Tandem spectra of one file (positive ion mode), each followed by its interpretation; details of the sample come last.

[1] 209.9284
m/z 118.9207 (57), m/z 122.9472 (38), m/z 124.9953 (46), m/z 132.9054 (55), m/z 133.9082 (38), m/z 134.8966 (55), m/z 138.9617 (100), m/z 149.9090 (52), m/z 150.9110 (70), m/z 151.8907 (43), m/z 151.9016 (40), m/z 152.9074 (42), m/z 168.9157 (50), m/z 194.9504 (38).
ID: Reads as inorganic or metal-containing ion. This scan alone may not settle the call. tR 13 s. CE 15.

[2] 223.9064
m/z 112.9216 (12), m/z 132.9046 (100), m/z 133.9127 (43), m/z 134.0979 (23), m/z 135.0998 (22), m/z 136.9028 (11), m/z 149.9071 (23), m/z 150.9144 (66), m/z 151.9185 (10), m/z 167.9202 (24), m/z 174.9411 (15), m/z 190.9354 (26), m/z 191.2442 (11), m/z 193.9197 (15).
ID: Reads as inorganic or metal-containing ion. This scan alone may not settle the call. tR 15 s. CE 15.

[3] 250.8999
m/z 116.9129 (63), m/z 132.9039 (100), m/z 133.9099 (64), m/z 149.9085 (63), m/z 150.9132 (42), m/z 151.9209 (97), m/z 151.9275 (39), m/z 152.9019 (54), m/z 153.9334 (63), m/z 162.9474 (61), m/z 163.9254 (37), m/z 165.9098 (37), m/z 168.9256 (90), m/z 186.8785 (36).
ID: Reads as inorganic or metal-containing ion. This scan alone may not settle the call. tR 17 s. CE 15.

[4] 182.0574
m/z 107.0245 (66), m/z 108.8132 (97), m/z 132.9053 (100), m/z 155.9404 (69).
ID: Best ion formula, uncertain: C7H13KNO2+. Another ion of the same compound would help confirm this. Much of the strong signal is not assigned to this ion. The spectrum may be mixed. tR 19 s. CE 15.

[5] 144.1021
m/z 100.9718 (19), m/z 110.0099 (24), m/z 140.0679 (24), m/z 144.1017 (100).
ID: Best ion formula, uncertain: C7H14NO2+. tR 23 s. CE 15.

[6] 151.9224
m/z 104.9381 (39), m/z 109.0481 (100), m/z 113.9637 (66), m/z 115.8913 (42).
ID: Reads as inorganic or metal-containing ion. This scan alone may not settle the call. tR 27 s. CE 15.

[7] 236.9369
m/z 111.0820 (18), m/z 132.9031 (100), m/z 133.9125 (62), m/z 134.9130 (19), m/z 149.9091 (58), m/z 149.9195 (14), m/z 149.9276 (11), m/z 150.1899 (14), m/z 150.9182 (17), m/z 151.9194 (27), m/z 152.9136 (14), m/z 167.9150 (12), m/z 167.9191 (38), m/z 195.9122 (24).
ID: Reads as inorganic or metal-containing ion. tR 27 s. CE 15.

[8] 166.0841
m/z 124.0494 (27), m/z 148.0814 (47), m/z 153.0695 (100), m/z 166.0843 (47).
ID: Best ion formula, uncertain: C7H13NNaO2+. Another ion of the same compound would help confirm this. Much of the strong signal is not assigned to this ion. tR 28 s. CE 15.

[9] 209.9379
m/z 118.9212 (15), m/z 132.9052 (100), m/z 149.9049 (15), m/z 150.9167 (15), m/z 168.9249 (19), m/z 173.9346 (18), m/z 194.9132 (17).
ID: Reads as inorganic or metal-containing ion. The spectrum may be mixed. tR 28 s. CE 15.

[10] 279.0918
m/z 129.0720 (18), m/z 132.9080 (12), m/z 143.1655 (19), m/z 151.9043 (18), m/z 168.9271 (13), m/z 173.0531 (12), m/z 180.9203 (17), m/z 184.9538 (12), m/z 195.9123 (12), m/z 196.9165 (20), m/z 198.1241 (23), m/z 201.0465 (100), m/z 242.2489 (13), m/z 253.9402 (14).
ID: Tentatively Triphenylphosphine oxide, O=P(c1ccccc1)(c1ccccc1)c1ccccc1 (C18H15OP, [M+H]+). Much of the strong signal is not assigned to this ion. tR 31 s. CE 15.

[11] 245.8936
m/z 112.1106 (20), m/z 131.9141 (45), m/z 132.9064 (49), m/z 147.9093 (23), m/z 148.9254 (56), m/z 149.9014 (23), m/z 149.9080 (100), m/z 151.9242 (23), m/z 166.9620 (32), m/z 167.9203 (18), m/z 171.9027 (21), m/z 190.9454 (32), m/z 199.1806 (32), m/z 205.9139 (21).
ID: Reads as inorganic or metal-containing ion. This scan alone may not settle the call. tR 33 s. CE 15.

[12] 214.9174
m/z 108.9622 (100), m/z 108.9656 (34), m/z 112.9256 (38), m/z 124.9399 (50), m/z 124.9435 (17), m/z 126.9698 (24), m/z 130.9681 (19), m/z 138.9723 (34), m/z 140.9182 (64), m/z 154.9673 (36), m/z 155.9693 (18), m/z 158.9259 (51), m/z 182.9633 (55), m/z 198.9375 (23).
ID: Reads as inorganic or metal-containing ion. This scan alone may not settle the call. tR 36 s. CE 15.

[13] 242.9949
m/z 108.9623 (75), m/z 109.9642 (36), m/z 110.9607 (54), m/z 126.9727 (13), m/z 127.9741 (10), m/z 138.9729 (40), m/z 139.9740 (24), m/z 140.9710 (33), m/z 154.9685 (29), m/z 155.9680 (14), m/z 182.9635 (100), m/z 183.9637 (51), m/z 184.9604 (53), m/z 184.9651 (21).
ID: Reads as inorganic or metal-containing ion. tR 37 s. CE 15.

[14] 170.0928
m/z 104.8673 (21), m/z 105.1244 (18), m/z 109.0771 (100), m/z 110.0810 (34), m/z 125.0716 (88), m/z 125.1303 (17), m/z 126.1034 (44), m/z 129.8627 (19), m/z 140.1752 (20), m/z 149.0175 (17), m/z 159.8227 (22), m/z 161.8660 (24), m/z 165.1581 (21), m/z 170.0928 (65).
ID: Best ion formula, uncertain: C7H12N3O2+. Much of the strong signal is not assigned to this ion. tR 38 s. CE 15.

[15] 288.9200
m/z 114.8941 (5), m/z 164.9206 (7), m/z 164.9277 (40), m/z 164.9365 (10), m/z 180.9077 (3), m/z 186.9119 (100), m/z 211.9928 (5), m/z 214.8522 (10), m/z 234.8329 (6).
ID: Reads as inorganic or metal-containing ion. This scan alone may not settle the call. tR 40 s. CE 15.

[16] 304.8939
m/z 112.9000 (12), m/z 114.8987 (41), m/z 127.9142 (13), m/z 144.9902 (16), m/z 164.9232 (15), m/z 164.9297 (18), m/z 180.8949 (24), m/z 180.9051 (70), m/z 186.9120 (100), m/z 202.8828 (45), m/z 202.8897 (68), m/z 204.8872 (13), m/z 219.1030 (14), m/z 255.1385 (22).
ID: Reads as inorganic or metal-containing ion. This scan alone may not settle the call. tR 40 s. CE 15.

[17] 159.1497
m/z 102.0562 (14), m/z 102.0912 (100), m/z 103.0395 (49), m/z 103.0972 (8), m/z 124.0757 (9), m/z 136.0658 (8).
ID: Best ion formula, uncertain: C8H19N2O+. The spectrum may be mixed. tR 41 s. CE 15.
Peaks:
m/z 102.0912 C5H12NO+

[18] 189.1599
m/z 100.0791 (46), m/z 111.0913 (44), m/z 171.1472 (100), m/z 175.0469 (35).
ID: Best ion formula, uncertain: C9H21N2O2+. tR 41 s. CE 15.

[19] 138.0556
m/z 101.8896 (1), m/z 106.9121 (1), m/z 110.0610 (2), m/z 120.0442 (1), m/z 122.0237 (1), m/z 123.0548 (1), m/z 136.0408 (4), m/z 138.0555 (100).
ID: Composition C7H8NO2+; not identified further. tR 43 s. CE 15.

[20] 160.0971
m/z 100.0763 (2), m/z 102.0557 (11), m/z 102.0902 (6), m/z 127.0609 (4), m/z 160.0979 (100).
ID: Ion C7H14NO3+, likely [M+H]+ of C7H13NO3; structure open. This scan alone may not settle the call. tR 44 s. CE 15.
Peaks:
m/z 100.0763 C5H10NO+
m/z 102.0557 C4H8NO2+
m/z 102.0902 C5H12NO+
m/z 160.0979 C7H14NO3+ (precursor)

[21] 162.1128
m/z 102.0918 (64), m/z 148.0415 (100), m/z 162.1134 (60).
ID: Composition C7H16NO3+; not identified further. This scan alone may not settle the call. tR 45 s. CE 15.

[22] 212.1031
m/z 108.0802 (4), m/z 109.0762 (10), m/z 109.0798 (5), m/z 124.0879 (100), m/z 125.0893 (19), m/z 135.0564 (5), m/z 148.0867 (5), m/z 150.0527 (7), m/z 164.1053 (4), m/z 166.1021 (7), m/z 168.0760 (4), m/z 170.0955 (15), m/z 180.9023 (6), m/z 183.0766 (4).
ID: Ion C9H14N3O3+, likely [M+H]+ of C9H13N3O3; structure open. Class: Carboxylic acids and derivatives. This scan alone may not settle the call. tR 47 s. CE 15.
Peaks:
m/z 109.0762 C6H9N2+
m/z 124.0879 C6H10N3+
m/z 135.0564 C7H7N2O+
m/z 148.0867 C8H10N3+

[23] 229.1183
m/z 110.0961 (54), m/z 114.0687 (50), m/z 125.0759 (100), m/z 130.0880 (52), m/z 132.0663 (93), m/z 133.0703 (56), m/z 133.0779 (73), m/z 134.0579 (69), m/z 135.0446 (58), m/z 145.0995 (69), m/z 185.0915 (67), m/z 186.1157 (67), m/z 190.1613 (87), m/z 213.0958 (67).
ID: Best ion formula, uncertain: C10H17N2O4+. This scan alone may not settle the call. Much of the strong signal is not assigned to this ion. tR 48 s. CE 15.

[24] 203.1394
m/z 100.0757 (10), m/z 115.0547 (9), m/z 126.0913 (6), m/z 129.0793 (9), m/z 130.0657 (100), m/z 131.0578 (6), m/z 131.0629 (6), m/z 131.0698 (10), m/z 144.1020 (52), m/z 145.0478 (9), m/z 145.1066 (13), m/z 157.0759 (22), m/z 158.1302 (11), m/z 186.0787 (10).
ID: Best ion formula, uncertain: C9H19N2O3+. This scan alone may not settle the call. Much of the strong signal is not assigned to this ion. tR 49 s. CE 15.

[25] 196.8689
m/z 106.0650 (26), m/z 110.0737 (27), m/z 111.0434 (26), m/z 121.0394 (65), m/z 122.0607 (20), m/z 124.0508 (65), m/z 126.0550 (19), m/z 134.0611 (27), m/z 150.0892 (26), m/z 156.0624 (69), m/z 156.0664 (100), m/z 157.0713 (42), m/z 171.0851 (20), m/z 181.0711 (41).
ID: No confident formula. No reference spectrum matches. The spectrum may be mixed. tR 50 s. CE 15.

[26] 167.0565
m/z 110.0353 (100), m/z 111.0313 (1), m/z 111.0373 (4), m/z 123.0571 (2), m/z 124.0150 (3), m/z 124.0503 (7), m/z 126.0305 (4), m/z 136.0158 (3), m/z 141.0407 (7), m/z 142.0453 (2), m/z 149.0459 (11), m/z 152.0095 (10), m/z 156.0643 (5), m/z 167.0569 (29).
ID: Tentatively 1-Methylxanthine, Cn1c(=O)[nH]c2nc[nH]c2c1=O (C6H6N4O2, [M+H]+). Class: Imidazopyrimidines. tR 51 s. CE 15.
Peaks:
m/z 110.0353 C4H4N3O+
m/z 124.0503 C5H6N3O+
m/z 141.0407 C4H5N4O2+
m/z 149.0459 C6H5N4O+
m/z 167.0569 C6H7N4O2+ (precursor)
Chance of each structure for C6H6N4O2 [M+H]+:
0.64 1-Methylxanthine, Cn1c(=O)[nH]c2nc[nH]c2c1=O
0.05 3-imino-5-methylpyrrolo[3,4-c]pyrazole-4,6-diol, Cn1c(O)c2c(c1O)C(=N)N=N2
0.31 not listed

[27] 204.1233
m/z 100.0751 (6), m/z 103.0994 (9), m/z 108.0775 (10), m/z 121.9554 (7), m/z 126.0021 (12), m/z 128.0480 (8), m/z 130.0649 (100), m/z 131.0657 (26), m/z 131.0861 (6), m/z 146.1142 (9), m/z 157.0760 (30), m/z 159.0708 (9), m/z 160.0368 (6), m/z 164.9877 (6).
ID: Best ion formula, uncertain: C9H18NO4+. This scan alone may not settle the call. tR 52 s. CE 15.

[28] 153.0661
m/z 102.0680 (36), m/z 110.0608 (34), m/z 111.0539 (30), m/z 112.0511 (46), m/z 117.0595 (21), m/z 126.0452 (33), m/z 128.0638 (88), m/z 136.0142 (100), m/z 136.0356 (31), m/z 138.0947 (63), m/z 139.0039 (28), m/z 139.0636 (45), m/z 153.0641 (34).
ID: Composition C7H9N2O2+; not identified further. This scan alone may not settle the call. Much of the strong signal is not assigned to this ion. tR 54 s. CE 15.

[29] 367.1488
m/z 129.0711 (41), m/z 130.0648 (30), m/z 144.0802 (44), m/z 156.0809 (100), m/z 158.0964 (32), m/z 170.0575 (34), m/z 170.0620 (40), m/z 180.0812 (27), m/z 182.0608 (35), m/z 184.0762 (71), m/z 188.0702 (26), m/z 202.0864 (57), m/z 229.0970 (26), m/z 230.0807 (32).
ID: Possibly a dimer of the ion at 184.0762. Small ions: 158.0964 C11H12N+, 156.0809 C11H10N+, 129.0711 C10H9+. No confident formula. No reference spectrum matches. tR 55 s. CE 15.

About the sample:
Acquired on: Waters SYNAPT G2-S
